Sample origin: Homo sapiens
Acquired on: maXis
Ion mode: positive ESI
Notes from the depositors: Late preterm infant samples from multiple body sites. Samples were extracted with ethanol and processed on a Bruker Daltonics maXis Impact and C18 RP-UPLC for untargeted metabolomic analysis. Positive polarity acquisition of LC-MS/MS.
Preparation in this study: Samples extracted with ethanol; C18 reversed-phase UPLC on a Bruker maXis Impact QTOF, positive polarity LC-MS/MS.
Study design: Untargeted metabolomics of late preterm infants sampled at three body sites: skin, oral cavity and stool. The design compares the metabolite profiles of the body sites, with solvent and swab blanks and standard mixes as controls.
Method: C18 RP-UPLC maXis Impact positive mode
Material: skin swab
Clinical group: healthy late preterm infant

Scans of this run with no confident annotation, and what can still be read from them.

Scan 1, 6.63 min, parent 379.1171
163.076[999] C10H11O2+
105.034[677] C7H5O+
164.080[117]
106.037[61]
379.117[43] C20H20NaO6+ (precursor)
What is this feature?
Ion C20H20NaO6+, likely [M+Na]+ of C20H20O6; structure open. Likely class: Benzene and substituted derivatives. A better scan would help confirm this. Confidence 0.75.

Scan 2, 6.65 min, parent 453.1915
453.191[999] C24H30NaO7+ (precursor)
155.070[109]
295.075[56]
317.200[45]
149.058[43]
105.033[40] C7H5O+
145.120[40]
163.133[37] C8H19O3+
173.082[32] C8H13O4+
89.061[31]
157.088[31] C8H13O3+
217.109[28] C10H17O5+
331.155[22]
313.162[20]
Best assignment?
Tentative composition C24H30NaO7+. A better scan would help confirm this. Confidence 0.69.
Ranked candidates for C24H30O7 [M+Na]+: 16% CC(COCCOCCOCC(C)OC(=O)c1ccccc1)OC(=O)c1ccccc1; 84% something else

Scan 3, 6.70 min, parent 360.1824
163.076[999] C10H11O2+ loss of C10H15NO3
105.034[927] C7H5O+
215.024[104]
164.080[99]
197.013[93]
106.038[69]
179.002[46]
What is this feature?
Tentatively Di(propylene glycol) dibenzoate, CC(COCC(C)OC(=O)c1ccccc1)OC(=O)c1ccccc1 (C20H22O5, [M+NH4]+). Confidence 0.62.
Ranked candidates for C20H22O5 [M+NH4]+: 62% Di(propylene glycol) dibenzoate, CC(COCC(C)OC(=O)c1ccccc1)OC(=O)c1ccccc1; 14% 2-(2-benzoyloxypropoxy)propyl benzoate, CC(COC(=O)c1ccccc1)OCC(C)OC(=O)c1ccccc1; 6% 2-(1-benzoyloxypropan-2-yloxy)propyl benzoate, CC(COC(=O)c1ccccc1)OC(C)COC(=O)c1ccccc1; 4% 3-(3-benzoyloxypropoxy)propyl benzoate, O=C(OCCCOCCCOC(=O)c1ccccc1)c1ccccc1; 14% something else

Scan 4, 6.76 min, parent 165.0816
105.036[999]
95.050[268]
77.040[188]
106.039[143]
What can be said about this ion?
Tentative composition C10H11O2+. What was isolated is the M+2 isotope of that ion.

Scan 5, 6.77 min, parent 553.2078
149.060[999] C9H9O2+
553.207[797] C28H34NaO10+ (precursor)
333.097[154]
105.035[130] C7H5O+
431.168[97]
150.063[90]
193.085[58]
163.076[52] C10H11O2+
What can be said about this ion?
Ion C28H34NaO10+, likely [M+Na]+ of C28H34O10; structure open. Confidence 0.76.
Ranked candidates for C28H34O10 [M+Na]+: 30% bis[2-(2-benzoyloxyethoxy)ethyl] hexanedioate, O=C(CCCCC(=O)OCCOCCOC(=O)c1ccccc1)OCCOCCOC(=O)c1ccccc1; 70% something else

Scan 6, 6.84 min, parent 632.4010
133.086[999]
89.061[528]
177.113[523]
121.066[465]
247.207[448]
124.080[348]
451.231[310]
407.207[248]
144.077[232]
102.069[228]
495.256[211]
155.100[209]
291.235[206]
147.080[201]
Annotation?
Fragments with one fitting formula: 89.061 C4H9O2+. No confident formula. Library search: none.

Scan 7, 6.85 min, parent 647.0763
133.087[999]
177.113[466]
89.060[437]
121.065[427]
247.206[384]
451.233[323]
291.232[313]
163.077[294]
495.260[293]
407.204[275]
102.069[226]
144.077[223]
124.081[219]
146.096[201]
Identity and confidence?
Fragments with one fitting formula: 89.060 C4H9O2+. No confident formula. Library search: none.

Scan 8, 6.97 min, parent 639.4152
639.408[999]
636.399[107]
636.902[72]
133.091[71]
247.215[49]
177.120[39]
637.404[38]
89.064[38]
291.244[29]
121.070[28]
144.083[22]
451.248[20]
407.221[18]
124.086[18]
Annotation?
Tentative composition C33H60NaO10+. A better scan would help confirm this.

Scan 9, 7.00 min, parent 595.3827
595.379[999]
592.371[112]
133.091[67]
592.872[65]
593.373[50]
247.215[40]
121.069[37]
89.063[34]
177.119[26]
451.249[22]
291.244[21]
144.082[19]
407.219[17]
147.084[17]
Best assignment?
Tentative composition C31H56NaO9+. A better scan would help confirm this.

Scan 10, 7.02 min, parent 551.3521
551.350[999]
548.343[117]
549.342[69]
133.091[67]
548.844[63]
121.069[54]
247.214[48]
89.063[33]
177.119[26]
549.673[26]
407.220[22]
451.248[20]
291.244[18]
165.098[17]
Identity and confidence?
Tentative composition C29H52NaO8+. This ion alone may not settle the call.

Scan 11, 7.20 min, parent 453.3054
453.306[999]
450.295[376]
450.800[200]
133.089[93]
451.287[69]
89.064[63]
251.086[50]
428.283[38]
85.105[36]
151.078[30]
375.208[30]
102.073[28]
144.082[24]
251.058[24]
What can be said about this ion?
Tentative composition C22H45O9+. The call may need more than this one scan.

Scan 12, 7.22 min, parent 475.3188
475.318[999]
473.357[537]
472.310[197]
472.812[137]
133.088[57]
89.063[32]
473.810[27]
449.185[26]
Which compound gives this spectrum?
Tentative composition C27H43N2O5+. The call may need more than this one scan.

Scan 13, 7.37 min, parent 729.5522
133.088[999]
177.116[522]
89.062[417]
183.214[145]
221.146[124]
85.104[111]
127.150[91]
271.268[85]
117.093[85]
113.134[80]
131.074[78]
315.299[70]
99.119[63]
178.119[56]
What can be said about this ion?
Fragments with one fitting formula: 127.150 C9H19+, 117.093 C6H13O2+, 113.134 C8H17+. No confident formula. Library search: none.

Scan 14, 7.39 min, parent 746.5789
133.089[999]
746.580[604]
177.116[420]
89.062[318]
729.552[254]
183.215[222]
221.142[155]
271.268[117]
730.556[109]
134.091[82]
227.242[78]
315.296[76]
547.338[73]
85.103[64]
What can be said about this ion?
Neutral losses: NH3 to 729.552. No confident formula. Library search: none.

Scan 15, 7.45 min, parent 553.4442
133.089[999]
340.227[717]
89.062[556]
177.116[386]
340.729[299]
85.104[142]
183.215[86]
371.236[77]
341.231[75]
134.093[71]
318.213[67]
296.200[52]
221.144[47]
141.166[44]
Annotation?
Tentative composition C28H61N2O8+. This ion alone may not settle the call. Some main peaks are unassigned, so the spectrum may be mixed.

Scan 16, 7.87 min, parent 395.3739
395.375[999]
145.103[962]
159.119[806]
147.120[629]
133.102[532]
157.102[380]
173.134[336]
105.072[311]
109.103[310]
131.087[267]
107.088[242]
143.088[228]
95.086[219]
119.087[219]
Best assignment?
Fragments with one fitting formula: 109.103 C8H13+. No confident formula. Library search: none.

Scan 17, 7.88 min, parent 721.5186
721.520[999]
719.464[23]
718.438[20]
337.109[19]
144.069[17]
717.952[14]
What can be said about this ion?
Tentative composition C40H74NaO9+. This ion alone may not settle the call.

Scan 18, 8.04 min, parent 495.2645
495.264[999] C30H40O4P+ (precursor)
441.215[638] C26H34O4P+ loss of C4H6
439.203[437] C26H32O4P+ loss of C4H8
385.153[410] C22H26O4P+ loss of C8H14
89.062[307]
383.134[232]
493.332[220]
101.059[154]
177.113[133]
329.097[133] C18H18O4P+ loss of C12H22
440.202[114]
442.220[110]
Which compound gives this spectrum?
Ion C30H40O4P+, likely [M+H]+ of C30H39O4P; structure open. A better scan would help confirm this. Confidence 0.71.
Ranked candidates for C30H39O4P [M+H]+: 29% tris(4-tert-butylphenyl) phosphate, CC(C)(C)c1ccc(OP(=O)(Oc2ccc(C(C)(C)C)cc2)Oc2ccc(C(C)(C)C)cc2)cc1; 9% tris[4-(2-methylpropyl)phenyl] phosphate, CC(C)Cc1ccc(OP(=O)(Oc2ccc(CC(C)C)cc2)Oc2ccc(CC(C)C)cc2)cc1; 62% something else

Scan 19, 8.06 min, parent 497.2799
497.281[999] C28H43NaO4P+ (precursor)
441.217[487] C24H35NaO4P+ loss of C4H8
495.261[239]
385.152[184] C20H27NaO4P+ loss of C8H16
442.218[162]
439.201[79] C24H33NaO4P+ loss of C4H10
365.199[74]
494.580[47]
133.088[46]
261.114[40]
495.362[40]
440.197[37]
495.337[36]
101.058[32]
Annotation?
Tentatively bis(2,4-ditert-butylphenyl) hydrogen phosphate, CC(C)(C)c1ccc(OP(=O)(O)Oc2ccc(C(C)(C)C)cc2C(C)(C)C)c(C(C)(C)C)c1 (C28H43O4P, [M+Na]+). This ion alone may not settle the call. Confidence 0.54.

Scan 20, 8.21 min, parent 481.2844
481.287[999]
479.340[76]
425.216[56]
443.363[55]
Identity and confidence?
Tentative composition C32H37N2O2+. A better scan would help confirm this.

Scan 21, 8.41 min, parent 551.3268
551.326[999] C33H44FN2O4+ (precursor)
477.251[120] C29H34FN2O3+ loss of C4H10O
449.258[102]
549.313[63]
451.275[61]
495.266[59] C29H36FN2O4+ loss of C4H8
450.254[29]
478.254[26]
452.277[24]
337.107[23]
177.112[20]
125.000[19]
338.116[17] C20H17FNO3+
549.379[17]
What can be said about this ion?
Ion C33H44FN2O4+, likely [M+H]+ of C33H43FN2O4; structure open. A better scan would help confirm this. Confidence 0.71.
Ranked candidates for C33H43FN2O4 [M+H]+: 27% Cc1nc2c(cc(C3CCC(C)(C)CC3)n2C)c(-c2cc(F)c3c(c2C)CCCO3)c1C(OC(C)(C)C)C(=O)O; 73% something else

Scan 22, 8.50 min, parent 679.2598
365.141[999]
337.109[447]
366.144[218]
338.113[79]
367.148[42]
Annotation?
Formula candidates: C33H43O15+ 0.47. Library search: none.

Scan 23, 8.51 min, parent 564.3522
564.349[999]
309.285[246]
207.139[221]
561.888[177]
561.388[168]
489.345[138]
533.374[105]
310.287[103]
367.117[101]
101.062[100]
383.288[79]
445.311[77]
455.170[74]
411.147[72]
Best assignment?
Fragments with one fitting formula: 101.062 C5H9O2+. No confident formula. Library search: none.

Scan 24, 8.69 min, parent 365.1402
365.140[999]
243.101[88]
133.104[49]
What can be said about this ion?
Tentative composition C20H22NaO5+. A better scan would help confirm this. Confidence 0.88.

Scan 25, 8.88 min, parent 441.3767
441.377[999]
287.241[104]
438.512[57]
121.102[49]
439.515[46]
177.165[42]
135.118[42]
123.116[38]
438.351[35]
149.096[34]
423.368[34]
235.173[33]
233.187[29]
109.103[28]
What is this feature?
Ion C30H49O2+, likely [M+H]+ of C30H48O2; structure open.

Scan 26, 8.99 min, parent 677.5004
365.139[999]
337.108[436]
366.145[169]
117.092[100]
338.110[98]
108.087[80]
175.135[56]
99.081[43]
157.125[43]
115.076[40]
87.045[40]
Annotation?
Tentative composition C37H70N2NaO7+. A better scan would help confirm this.

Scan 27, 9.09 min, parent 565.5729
310.313[999] C20H40NO+
282.281[961] C18H36NO+
327.339[270] C20H43N2O+
311.318[251]
299.307[193] C18H39N2O+
565.571[153] C36H73N2O2+ (precursor)
283.284[146]
309.328[125] C20H41N2+
281.299[105] C18H37N2+
300.312[71]
328.340[46]
Which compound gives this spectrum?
Likely N-[2-(hexadecanoylamino)ethyl]octadecanamide, CCCCCCCCCCCCCCCCCC(=O)NCCNC(=O)CCCCCCCCCCCCCCC or a close isomer (C36H72N2O2, [M+H]+). Likely class: Fatty Acyls. Confidence 0.73.
Ranked candidates for C36H72N2O2 [M+H]+: 73% N-[2-(hexadecanoylamino)ethyl]octadecanamide, CCCCCCCCCCCCCCCCCC(=O)NCCNC(=O)CCCCCCCCCCCCCCC; 27% something else

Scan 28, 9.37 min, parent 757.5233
757.523[999] C42H75N2NaO6P+ (precursor)
563.380[16]
447.297[16]
175.135[14]
505.344[13]
117.092[12] C6H13O2+
754.498[12]
389.257[11]
621.420[11]
679.468[9]
186.125[9] C11H17NNa+
331.209[9]
755.512[8]
506.341[8]
Identity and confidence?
Tentative composition C42H75N2NaO6P+. This ion alone may not settle the call. Confidence 0.85.

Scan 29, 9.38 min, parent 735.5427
117.092[999] C6H13O2+
175.134[907] C9H19O3+
108.087[737]
115.076[479] C6H11O2+
157.123[440] C9H17O2+
87.045[398] C4H7O2+
233.175[351]
137.108[318]
99.081[233] C6H11O+
166.127[179]
367.272[167]
309.228[132]
425.313[124]
195.148[95] C11H19N2O+
What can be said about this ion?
Tentative composition C42H76N2O6P+. A better scan would help confirm this. Confidence 0.75.
